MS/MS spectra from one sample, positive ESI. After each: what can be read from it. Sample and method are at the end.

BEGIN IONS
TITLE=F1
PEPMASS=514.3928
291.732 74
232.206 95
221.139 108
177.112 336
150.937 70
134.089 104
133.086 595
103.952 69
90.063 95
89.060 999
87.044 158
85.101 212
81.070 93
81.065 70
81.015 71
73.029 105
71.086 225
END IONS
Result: Small ions: 89.060 C4H9O2+, 87.044 C4H7O2+, 85.101 C6H13+, 81.070 C6H9+, 73.029 C3H5O2+, 71.086 C5H11+. No confident formula. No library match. The spectrum may be mixed. Retention time: 2.2 min. CE 35.

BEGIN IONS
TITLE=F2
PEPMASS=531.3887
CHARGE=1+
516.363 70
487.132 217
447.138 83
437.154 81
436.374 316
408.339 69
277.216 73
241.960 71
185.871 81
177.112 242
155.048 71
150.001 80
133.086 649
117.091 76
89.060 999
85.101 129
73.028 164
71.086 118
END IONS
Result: Tentatively CCCCCCCCCCCCCOCCOCCOCCOCCOCCOCCOCCO or a related isomer (C27H56O8, [M+Na]+). Class: Organooxygen compounds. This ion alone may not settle the call. Confidence 0.54. Retention time: 2.2 min. CE 35.
Assigned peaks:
  277.216 C18H29O2+
  117.091 C6H13O2+
  85.101 C6H13+
  73.028 C3H5O2+
  71.086 C5H11+

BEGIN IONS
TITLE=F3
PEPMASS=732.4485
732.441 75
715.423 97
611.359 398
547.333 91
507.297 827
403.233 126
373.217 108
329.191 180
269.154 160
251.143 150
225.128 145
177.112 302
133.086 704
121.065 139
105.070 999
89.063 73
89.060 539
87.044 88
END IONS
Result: Small ions: 121.065 C8H9O+, 105.070 C8H9+, 89.060 C4H9O2+, 87.044 C4H7O2+. No confident formula. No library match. Retention time: 2.2 min. CE 35.

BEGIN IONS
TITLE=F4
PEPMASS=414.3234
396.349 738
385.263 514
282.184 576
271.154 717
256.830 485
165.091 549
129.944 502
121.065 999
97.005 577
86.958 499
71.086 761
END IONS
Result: Best ion formula, uncertain: C23H44NO5+. A better scan would help confirm this. Retention time: 2.2 min. CE 35.

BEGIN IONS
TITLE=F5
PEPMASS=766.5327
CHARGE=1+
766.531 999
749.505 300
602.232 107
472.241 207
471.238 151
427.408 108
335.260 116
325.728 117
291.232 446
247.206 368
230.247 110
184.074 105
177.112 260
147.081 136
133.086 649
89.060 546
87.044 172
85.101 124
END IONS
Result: Tentatively CCCCCCCCCc1ccc(OCCOCCOCCOCCOCCOCCOCCOCCOCCOCCOCCOCCO)cc1 or a related isomer (C39H72O13, [M+NH4]+). Confidence 0.52. Retention time: 2.2 min. CE 35.
Assigned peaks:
  766.531 precursor
  749.505 C39H73O13+ loss of NH3
  335.260 C24H33N+•
  291.232 C19H31O2+
  247.206 C17H27O+
  230.247 C14H32NO+
  184.074 C9H12O4+•
  147.081 C10H11O+
  89.060 C4H9O2+
  87.044 C4H7O2+
  85.101 C6H13+
Structure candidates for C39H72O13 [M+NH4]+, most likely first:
  CCCCCCCCCc1ccc(OCCOCCOCCOCCOCCOCCOCCOCCOCCOCCOCCOCCO)cc1 (0.32)
  CCCCCCC(C)(C)c1ccc(OCCOCCOCCOCCOCCOCCOCCOCCOCCOCCOCCOCCO)cc1 (0.04)
  other (0.64)

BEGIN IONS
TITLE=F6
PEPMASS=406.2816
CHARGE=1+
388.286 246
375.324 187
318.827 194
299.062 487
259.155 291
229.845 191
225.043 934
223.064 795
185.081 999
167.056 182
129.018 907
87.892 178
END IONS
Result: Reads as siloxane background ion. Confidence 0.95. Retention time: 2.2 min. CE 35.

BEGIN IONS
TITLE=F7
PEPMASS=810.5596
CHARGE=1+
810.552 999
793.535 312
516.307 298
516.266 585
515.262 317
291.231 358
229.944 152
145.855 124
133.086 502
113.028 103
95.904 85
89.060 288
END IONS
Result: Small ions: 89.060 C4H9O2+. No confident formula. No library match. Retention time: 2.2 min. CE 35.

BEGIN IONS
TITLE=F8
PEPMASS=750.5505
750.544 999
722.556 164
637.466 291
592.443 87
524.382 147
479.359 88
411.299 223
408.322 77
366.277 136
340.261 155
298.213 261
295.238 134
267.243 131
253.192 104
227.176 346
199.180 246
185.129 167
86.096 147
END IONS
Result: Precursor loses CO to 722.556. Small ions: 86.096 C5H12N+. No confident formula. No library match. Retention time: 2.2 min. CE 35.

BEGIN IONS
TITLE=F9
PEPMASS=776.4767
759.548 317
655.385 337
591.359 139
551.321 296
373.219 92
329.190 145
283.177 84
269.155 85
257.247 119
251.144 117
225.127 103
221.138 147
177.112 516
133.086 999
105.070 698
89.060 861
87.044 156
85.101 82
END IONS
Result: Small ions: 105.070 C8H9+, 89.060 C4H9O2+, 87.044 C4H7O2+, 85.101 C6H13+. No confident formula. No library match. The spectrum may be mixed. Retention time: 2.2 min. CE 35.

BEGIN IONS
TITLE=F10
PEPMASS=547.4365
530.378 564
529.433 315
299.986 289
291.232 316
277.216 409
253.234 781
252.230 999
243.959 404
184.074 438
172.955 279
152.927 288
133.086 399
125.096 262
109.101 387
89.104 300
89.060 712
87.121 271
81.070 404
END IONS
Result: Small ions: 125.096 C8H13O+, 109.101 C8H13+, 89.060 C4H9O2+, 81.070 C6H9+. No confident formula. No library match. Retention time: 2.2 min. CE 35.

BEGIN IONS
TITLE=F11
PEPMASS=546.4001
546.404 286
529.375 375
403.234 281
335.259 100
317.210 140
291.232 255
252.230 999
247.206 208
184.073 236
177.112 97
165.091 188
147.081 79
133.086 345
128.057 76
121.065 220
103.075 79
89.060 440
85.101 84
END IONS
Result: The ion is C29H56NO8+. Confidence 0.99. Retention time: 2.2 min. CE 35.
Assigned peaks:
  546.404 precursor
  529.375 C29H53O8+ loss of NH3
  403.234 C20H35O8+
  291.232 C19H31O2+
  247.206 C17H27O+
  184.073 C9H12O4+•
  165.091 C10H13O2+
  147.081 C10H11O+
  121.065 C8H9O+
  103.075 C5H11O2+
  85.101 C6H13+

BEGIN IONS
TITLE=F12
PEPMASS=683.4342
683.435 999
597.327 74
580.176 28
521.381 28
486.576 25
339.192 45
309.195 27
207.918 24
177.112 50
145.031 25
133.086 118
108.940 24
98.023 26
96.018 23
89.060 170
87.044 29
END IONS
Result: Tentatively CCCCCCCCCc1ccc(OCCOCCOCCOCCOCCOCCOCCOCCOCCOCCO)cc1 or a related isomer (C35H64O11, [M+Na]+). This ion alone may not settle the call. Confidence 0.51. Retention time: 2.2 min. CE 35.
Assigned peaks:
  683.435 precursor
  597.327 C29H50NaO11+ loss of C6H14
  521.381 C29H54NaO6+
  89.060 C4H9O2+
  87.044 C4H7O2+

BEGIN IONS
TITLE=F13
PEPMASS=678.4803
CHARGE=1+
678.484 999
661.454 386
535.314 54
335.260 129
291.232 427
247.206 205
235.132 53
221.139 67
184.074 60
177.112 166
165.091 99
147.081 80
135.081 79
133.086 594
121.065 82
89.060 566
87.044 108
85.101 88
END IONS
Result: Precursor loses NH3 to 661.454. Candidate ion formulas, none certain: C35H68NO11+ (91% of fragment height). Top candidate: [M+NH4]+ of C35H64O11. Assuming C35H68NO11+: fragment formulas: 661.454 C35H65O11+, 291.232 C19H31O2+, 247.206 C17H27O+, 235.132 C14H19O3+, 221.139 C10H21O5+, 165.091 C10H13O2+, 147.081 C10H11O+, 135.081 C9H11O+, 121.065 C8H9O+, 89.060 C4H9O2+, 87.044 C4H7O2+, 85.101 C6H13+. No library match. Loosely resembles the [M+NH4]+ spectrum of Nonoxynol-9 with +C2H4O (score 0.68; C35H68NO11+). Retention time: 2.2 min. CE 35.

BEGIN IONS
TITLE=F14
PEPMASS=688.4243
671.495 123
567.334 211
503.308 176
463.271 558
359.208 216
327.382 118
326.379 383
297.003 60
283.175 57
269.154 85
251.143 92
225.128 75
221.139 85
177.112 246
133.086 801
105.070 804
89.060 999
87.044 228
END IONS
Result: Small ions: 105.070 C8H9+, 89.060 C4H9O2+, 87.044 C4H7O2+. No confident formula. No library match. The spectrum may be mixed. Retention time: 2.2 min. CE 35.

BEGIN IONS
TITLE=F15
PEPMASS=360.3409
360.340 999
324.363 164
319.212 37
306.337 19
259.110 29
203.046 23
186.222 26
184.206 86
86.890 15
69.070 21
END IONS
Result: Precursor loses HCl to 324.363. Small ions: 69.070 C5H9+. No confident formula. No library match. Retention time: 2.2 min. CE 35.

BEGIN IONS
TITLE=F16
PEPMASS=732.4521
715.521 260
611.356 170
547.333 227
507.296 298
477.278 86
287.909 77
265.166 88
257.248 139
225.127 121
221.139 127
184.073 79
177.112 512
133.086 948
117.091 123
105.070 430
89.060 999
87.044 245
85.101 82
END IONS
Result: Small ions: 117.091 C6H13O2+, 105.070 C8H9+, 89.060 C4H9O2+, 87.044 C4H7O2+, 85.101 C6H13+. No confident formula. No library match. Retention time: 2.2 min. CE 35.

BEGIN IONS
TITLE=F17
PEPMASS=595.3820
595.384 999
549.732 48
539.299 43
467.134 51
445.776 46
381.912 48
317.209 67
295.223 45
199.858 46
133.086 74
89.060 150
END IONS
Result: Tentatively CCCCCCCCCc1ccc(OCCOCCOCCOCCOCCOCCOCCOCCO)cc1 or a related isomer (C31H56O9, [M+Na]+). This ion alone may not settle the call. Confidence 0.51. Retention time: 2.2 min. CE 35.
Assigned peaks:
  595.384 precursor
  317.209 C18H30NaO3+
  295.223 C16H32NaO3+

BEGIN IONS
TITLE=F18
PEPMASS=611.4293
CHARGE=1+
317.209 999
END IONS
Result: Best ion formula, uncertain: C36H60NaO6+. This ion alone may not settle the call. Confidence 0.68. Retention time: 2.3 min. CE 35.
Assigned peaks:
  317.209 C18H30NaO3+

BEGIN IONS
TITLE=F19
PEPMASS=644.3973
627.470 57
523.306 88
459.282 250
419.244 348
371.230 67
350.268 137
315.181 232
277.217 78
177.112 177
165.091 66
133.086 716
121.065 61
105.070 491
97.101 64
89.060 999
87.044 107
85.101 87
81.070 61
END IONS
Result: Small ions: 121.065 C8H9O+, 105.070 C8H9+, 97.101 C7H13+, 89.060 C4H9O2+, 87.044 C4H7O2+, 85.101 C6H13+, 81.070 C6H9+. No confident formula. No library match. The spectrum may be mixed. Retention time: 2.3 min. CE 35.

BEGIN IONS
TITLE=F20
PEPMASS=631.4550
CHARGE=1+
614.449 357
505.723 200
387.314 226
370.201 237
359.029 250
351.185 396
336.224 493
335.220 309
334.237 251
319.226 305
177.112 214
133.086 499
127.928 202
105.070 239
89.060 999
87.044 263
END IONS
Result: Small ions: 105.070 C8H9+, 89.060 C4H9O2+, 87.044 C4H7O2+. No confident formula. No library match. Retention time: 2.3 min. CE 35.

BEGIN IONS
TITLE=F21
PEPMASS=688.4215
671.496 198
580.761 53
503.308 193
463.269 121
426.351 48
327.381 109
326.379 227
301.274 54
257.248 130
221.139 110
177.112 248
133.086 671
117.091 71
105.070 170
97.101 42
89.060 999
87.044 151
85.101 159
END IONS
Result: Small ions: 117.091 C6H13O2+, 105.070 C8H9+, 89.060 C4H9O2+, 87.044 C4H7O2+, 85.101 C6H13+. No confident formula. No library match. Retention time: 2.3 min. CE 35.

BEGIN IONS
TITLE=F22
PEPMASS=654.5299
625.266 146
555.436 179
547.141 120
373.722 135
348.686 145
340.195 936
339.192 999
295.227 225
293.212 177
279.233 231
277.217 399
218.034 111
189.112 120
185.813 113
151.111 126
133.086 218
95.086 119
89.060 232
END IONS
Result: Small ions: 95.086 C7H11+, 89.060 C4H9O2+. No confident formula. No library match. Retention time: 2.3 min. CE 35.

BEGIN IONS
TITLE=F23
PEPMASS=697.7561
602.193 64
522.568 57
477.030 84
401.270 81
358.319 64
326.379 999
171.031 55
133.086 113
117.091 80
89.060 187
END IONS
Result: Small ions: 117.091 C6H13O2+, 89.060 C4H9O2+. No confident formula. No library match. Retention time: 2.3 min. CE 35.

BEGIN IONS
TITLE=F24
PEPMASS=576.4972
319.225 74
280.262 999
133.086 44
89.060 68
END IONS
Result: Small ions: 89.060 C4H9O2+. Candidate ion formulas, none certain: C34H67NNaO4+ (70% of fragment height). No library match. The spectrum may be mixed. Retention time: 2.3 min. CE 35.

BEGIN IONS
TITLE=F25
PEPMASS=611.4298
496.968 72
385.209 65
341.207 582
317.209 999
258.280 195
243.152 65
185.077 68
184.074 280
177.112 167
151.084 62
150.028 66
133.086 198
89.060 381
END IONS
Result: Small ions: 89.060 C4H9O2+. No confident formula. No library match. The spectrum may be mixed. Retention time: 2.3 min. CE 35.

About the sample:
Acquired on: Obitrap ID-X Tribrid
Study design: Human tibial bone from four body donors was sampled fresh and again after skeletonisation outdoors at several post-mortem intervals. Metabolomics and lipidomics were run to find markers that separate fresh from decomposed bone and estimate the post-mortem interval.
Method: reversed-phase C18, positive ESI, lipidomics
Run type: pooled QC
Sample: material: Bone
Dataset: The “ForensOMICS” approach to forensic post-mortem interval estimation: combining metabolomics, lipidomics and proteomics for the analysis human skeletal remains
